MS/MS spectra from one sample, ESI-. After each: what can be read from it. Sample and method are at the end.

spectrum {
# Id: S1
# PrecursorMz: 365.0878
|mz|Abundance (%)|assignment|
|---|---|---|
|59.0125|3||
|158.0365|13||
|159.0446|6|C10H7O2-|
|171.0446|2||
|201.0556|3||
|202.0266|100|C11H6O4-•|
|203.0314|8||
|213.0548|2||
|275.0556|2||
|365.0877|43|precursor|
}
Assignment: [M-H]- of C17H18O9; a weak lead is O=C(O)c1cc(OC2OC(CO)C(O)C(O)C2O)c2ccccc2c1O or something close to it. CE 27.5.
Structure candidates for C17H18O9 [M-H]-, most likely first: O=C(O)c1cc(OC2OC(CO)C(O)C(O)C2O)c2ccccc2c1O (39%); none of these (61%)

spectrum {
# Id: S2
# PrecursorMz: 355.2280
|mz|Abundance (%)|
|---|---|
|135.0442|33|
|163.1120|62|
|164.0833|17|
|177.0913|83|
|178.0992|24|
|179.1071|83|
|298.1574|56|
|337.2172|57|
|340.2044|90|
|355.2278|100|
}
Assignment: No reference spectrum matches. No confident formula. Losses from the precursor: H2O to 337.2172. CE 27.5.

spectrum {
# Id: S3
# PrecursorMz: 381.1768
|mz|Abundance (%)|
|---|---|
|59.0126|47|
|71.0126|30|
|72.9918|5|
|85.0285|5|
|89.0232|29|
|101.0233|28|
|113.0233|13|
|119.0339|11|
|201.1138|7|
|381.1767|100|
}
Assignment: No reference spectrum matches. Candidate ion formulas, none certain: C17H25N4O6- (96% of fragment height). If right, neutral C17H26N4O6, [M-H]-. Losses from the precursor: C6H12O6 to 201.1138. CE 27.5.

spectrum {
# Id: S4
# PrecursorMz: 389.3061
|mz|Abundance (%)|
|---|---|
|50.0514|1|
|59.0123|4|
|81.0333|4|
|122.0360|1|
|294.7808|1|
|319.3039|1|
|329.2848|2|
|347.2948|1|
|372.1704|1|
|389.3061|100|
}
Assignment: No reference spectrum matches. No confident formula. Losses from the precursor: C2H4O2 to 329.2848. By mass alone: 122.0360 C5H4N3O-. CE 27.5.

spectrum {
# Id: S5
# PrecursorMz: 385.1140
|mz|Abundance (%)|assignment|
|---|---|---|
|59.0125|11||
|71.0126|8||
|149.0235|25||
|164.0471|22|C9H8O3-•|
|175.0029|24||
|190.0264|65|C10H6O4-•|
|193.0137|9|C9H5O5- (C8H16O5 lost)|
|205.0500|100|C11H9O4- (C6H12O6 lost)|
|208.0371|20|C10H8O5-•|
|223.0608|69|C11H11O5- (C6H10O5 lost)|
}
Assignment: Likely formula C17H22O10 ([M-H]-, ion C17H21O10-). CE 27.5.
Structure candidates for C17H22O10 [M-H]-, most likely first: Sinapoylhexoside, COc1cc(C=CC(=O)OC2OC(CO)C(O)C(O)C2O)cc(OC)c1O (8%); COc1cc(C=CC(=O)OC2C(CO)OC(O)C(O)C2O)cc(OC)c1O (3%); COc1cc(C=CC(=O)OC2C(O)OC(CO)C(O)C2O)cc(OC)c1O (in silico) (3%); none of these (86%)

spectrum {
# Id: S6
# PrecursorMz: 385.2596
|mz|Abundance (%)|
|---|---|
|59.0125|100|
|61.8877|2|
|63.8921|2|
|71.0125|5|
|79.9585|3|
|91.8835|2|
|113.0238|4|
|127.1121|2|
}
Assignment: Best ion formula, uncertain: C21H37O6-. CE 27.5.

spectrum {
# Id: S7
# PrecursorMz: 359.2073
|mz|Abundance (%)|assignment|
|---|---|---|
|59.0126|15||
|85.0282|23||
|171.1018|87||
|185.1173|20||
|201.1128|57|C10H17O4- (C8H14O3 lost)|
|221.1181|29||
|239.1286|66|C13H19O4- (C5H12O3 lost)|
|257.1395|27|C13H21O5- (C5H10O2 lost)|
|341.1970|44|C18H29O6- (H2O lost)|
|359.2068|100|precursor|
}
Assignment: Likely formula C18H32O7 ([M-H]-, ion C18H31O7-). CE 27.5.

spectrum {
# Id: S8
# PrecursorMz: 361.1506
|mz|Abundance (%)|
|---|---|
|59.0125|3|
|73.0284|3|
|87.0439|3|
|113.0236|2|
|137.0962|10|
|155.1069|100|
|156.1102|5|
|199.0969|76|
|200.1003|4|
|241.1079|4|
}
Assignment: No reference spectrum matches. Candidate ion formulas, none certain: C17H21N4O5- (90% of fragment height). CE 27.5.

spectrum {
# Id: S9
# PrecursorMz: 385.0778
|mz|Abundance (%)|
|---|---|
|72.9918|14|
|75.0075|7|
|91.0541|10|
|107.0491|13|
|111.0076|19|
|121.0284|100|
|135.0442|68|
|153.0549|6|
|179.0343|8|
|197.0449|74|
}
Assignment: Likely formula C16H18O11 ([M-H]-, ion C16H17O11-). CE 27.5.

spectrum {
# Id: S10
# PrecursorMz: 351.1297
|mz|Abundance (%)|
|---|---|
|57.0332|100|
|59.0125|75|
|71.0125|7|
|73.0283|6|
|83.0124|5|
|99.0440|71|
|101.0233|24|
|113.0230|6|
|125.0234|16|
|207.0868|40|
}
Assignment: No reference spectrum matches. Candidate ion formulas, none certain: C15H19N4O6- (88% of fragment height). CE 27.5.

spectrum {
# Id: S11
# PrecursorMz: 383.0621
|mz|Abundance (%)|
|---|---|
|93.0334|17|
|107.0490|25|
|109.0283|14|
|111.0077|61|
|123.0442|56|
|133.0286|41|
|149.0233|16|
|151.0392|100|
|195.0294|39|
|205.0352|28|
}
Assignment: Likely formula C16H16O11 ([M-H]-, ion C16H15O11-). CE 27.5.

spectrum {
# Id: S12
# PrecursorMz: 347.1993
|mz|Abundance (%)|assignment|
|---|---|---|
|59.0125|100||
|102.0128|25||
|247.1698|37|C16H23O2- (C2H9ClO2 lost)|
|293.2121|42|C18H29O3- (H3ClO lost)|
|311.2225|80|C18H31O4- (HCl lost)|
}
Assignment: Best ion formula, uncertain: C18H32ClO4-. CE 27.5.

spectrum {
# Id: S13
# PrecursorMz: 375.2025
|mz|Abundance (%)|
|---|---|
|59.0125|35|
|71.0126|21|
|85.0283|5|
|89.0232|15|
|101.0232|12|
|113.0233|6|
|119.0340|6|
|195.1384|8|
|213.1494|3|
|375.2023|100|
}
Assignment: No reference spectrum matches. Candidate ion formulas, none certain: C19H27N4O4- (95% of fragment height). CE 27.5.

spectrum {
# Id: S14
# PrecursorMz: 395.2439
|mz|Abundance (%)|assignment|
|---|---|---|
|59.0125|3||
|277.2173|100|C18H29O2- (C4H6O4 lost)|
|278.2209|10||
|395.2454|2|precursor|
}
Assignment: Best ion formula, uncertain: C22H35O6-. CE 27.5.

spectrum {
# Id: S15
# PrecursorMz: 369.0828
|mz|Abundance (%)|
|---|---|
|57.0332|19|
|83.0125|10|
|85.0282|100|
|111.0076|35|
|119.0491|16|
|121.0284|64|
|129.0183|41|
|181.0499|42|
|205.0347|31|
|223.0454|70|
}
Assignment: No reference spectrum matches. No confident formula. CE 27.5.

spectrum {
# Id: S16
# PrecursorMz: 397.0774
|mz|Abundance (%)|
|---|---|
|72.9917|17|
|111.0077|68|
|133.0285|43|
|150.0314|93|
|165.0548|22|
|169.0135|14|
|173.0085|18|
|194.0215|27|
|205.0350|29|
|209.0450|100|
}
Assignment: Ion formula C17H17O11-; adduct and structure open. CE 27.5.

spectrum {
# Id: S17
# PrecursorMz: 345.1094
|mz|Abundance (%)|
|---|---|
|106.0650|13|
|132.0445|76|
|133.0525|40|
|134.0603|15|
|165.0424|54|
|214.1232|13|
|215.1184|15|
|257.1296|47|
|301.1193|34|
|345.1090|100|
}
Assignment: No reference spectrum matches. No confident formula. Losses from the precursor: CO2 to 301.1193. By mass alone: 165.0424 C6H5N4O2-, 133.0525 C6H5N4-. CE 27.5.

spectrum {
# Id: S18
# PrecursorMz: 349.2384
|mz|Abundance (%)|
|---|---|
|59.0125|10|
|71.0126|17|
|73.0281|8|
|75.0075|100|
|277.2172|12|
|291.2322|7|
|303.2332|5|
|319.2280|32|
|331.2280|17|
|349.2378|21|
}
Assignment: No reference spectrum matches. No confident formula. Losses from the precursor: H2O to 331.2280, CH2O to 319.2280. CE 27.5.

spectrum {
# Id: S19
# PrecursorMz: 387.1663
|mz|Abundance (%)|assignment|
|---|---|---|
|59.0126|5||
|71.0126|4||
|73.0281|3||
|89.0232|3||
|113.0235|5||
|163.1120|5||
|181.1227|20|C11H17O2-|
|225.1128|100|C12H17O4- (C6H10O5 lost)|
|226.1164|9||
|249.1135|5|C14H17O4- (C4H10O5 lost)|
}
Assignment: Likely formula C18H28O9 ([M-H]-, ion C18H27O9-). CE 27.5.

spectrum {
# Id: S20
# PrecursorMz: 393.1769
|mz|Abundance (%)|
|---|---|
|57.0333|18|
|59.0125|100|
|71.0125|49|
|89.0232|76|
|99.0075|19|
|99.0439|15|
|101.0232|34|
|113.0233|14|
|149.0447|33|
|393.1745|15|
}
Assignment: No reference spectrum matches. Candidate ion formulas, none certain: C18H25N4O6- (100% of fragment height). CE 27.5.

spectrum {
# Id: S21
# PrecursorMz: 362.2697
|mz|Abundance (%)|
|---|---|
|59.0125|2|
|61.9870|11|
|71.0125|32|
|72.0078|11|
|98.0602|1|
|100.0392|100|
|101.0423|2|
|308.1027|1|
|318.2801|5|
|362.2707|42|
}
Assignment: Best ion formula, uncertain: C22H36NO3-. CE 27.5.

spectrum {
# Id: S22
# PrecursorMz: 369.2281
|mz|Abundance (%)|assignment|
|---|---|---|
|59.0126|8||
|71.0127|7||
|111.0805|4||
|127.0754|6||
|139.0755|9||
|155.0704|4||
|157.0863|15|C8H13O3-|
|183.1383|7|C11H19O2- (C9H14O4 lost)|
|211.1336|23|C12H19O3- (C8H14O3 lost)|
|369.2281|100|precursor|
}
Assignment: Best ion formula, uncertain: C20H33O6-. CE 27.5.

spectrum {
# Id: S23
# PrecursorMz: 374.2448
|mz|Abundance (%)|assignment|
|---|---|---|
|59.0125|1||
|101.0598|1||
|124.0757|1||
|189.1021|1||
|232.1087|10|C12H14N3O2- (C9H18O lost)|
|289.1790|1|C16H23N3O2-•|
|290.1872|3|C16H24N3O2- (C5H8O lost)|
|316.1661|2|C17H22N3O3- (C4H10 lost)|
|358.2148|1|C20H28N3O3- (CH4 lost)|
|374.2445|100|precursor|
}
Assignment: Likely formula C21H33N3O3 ([M-H]-, ion C21H32N3O3-). CE 27.5.
Structure candidates for C21H33N3O3 [M-H]-, most likely first: CC(C)(C)C(=O)Nc1cc(NC(=O)C(C)(C)C)cc(NC(=O)C(C)(C)C)c1 (47%); CC(C)(C)C(=O)Nc1ccc(NC(=O)C(C)(C)C)c(NC(=O)C(C)(C)C)c1 (4%); N-[3,5-bis(2-methylbutanoylamino)phenyl]-2-methylbutanamide, CCC(C)C(=O)Nc1cc(NC(=O)C(C)CC)cc(NC(=O)C(C)CC)c1 (4%); none of these (45%)

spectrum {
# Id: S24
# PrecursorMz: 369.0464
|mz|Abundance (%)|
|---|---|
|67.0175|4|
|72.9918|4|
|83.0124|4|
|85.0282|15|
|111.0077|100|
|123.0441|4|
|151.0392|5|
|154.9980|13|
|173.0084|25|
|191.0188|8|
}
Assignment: Best ion formula, uncertain: C15H13O11-. CE 27.5.

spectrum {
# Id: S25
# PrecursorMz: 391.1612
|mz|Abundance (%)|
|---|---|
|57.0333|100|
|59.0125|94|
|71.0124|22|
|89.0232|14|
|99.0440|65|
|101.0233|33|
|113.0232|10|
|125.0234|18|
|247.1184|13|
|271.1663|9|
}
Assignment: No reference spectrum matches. Candidate ion formulas, none certain: C18H23N4O6- (100% of fragment height). CE 27.5.

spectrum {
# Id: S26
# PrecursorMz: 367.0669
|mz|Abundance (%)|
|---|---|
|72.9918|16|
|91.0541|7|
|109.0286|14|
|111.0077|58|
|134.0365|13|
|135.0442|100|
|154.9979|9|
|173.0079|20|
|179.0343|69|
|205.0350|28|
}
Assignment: Ion formula C16H15O10-; adduct and structure open. CE 27.5.

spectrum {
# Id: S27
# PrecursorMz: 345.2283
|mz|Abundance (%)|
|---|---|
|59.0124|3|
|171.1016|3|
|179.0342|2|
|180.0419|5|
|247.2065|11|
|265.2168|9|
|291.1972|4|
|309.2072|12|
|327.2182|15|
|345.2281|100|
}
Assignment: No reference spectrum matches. Candidate ion formulas, none certain: C18H33O6- (42% of fragment height). If right, neutral C18H34O6, [M-H]-. If C18H33O6-: peaks explained: 327.2182 C18H31O5-, 309.2072 C18H29O4-, 291.1972 C18H27O3-, 265.2168 C17H29O2-, 247.2065 C17H27O-. Losses from the precursor: H2O to 327.2182, 2 H2O to 309.2072, 3 H2O to 291.1972. CE 27.5.

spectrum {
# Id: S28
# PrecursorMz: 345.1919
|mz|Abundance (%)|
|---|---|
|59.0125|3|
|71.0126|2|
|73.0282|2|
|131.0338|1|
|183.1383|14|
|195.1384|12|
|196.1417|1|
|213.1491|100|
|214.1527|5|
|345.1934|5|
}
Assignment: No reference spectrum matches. Candidate ion formulas, none certain: C17H29O7- (37% of fragment height); C18H25N4O3- (88% of fragment height). CE 27.5.

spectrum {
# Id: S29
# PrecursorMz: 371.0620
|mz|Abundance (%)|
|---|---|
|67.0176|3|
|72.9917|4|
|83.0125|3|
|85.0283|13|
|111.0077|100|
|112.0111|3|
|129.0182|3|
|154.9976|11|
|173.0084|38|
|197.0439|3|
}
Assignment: Best ion formula, uncertain: C15H15O11-. CE 27.5.

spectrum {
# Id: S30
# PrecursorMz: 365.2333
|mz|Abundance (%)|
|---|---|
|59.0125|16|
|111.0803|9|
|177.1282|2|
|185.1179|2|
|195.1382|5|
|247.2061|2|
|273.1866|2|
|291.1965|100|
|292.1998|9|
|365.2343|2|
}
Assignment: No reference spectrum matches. Candidate ion formulas, none certain: C21H33O5- (44% of fragment height). If right, neutral C21H34O5, [M-H]-. CE 27.5.

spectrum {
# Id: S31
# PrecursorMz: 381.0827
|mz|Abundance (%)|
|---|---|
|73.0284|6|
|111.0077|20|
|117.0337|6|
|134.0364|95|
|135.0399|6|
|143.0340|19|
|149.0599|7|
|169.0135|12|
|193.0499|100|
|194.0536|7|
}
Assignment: Likely formula C17H18O10 ([M-H]-, ion C17H17O10-). CE 27.5.

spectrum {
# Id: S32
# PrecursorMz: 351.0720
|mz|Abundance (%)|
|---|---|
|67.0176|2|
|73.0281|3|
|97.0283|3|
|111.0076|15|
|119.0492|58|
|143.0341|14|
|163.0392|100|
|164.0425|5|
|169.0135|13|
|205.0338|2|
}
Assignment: Likely formula C16H16O9 ([M-H]-, ion C16H15O9-). CE 27.5.

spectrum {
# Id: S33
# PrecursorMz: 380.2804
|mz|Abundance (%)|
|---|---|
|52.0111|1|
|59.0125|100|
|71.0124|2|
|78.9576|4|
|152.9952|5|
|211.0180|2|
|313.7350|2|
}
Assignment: Best ion formula, uncertain: C22H38NO4-. CE 27.5.

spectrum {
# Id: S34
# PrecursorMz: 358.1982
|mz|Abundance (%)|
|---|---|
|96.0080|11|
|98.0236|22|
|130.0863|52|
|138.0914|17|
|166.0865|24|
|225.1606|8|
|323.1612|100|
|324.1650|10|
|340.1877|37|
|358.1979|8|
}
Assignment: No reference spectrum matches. No confident formula. Losses from the precursor: H2O to 340.1877, H2O + NH3 to 323.1612. CE 27.5.

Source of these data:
Species named by the depositors: Polygonatum cyrtonema
Instrument: Q Exactive
Project: Reference metabolome of Polygonatum cyrtonema, several tissues, redundant spectra removed
